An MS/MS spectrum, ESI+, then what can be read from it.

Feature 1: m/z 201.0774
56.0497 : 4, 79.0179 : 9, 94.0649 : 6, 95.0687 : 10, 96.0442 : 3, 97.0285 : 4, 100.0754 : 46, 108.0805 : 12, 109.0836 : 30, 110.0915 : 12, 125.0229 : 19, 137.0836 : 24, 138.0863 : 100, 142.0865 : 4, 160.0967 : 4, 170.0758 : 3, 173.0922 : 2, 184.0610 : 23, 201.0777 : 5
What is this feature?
Best ion formula, uncertain: C9H14NO2S+. What was isolated is the M+1 isotope of that ion. Eluted at 460 s.

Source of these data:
Organism: Homo sapiens
Instrument: Q Exactive
Preparation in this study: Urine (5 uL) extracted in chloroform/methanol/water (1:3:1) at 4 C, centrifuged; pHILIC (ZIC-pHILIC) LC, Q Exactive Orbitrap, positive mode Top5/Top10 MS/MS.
Sample: material: urine; smoking: NonSmoker; extract: chloroform/methanol/water (1:3:1); method: pHILIC, Q Exactive, positive mode MS/MS; clinical group: resistant hypertension patients
Project: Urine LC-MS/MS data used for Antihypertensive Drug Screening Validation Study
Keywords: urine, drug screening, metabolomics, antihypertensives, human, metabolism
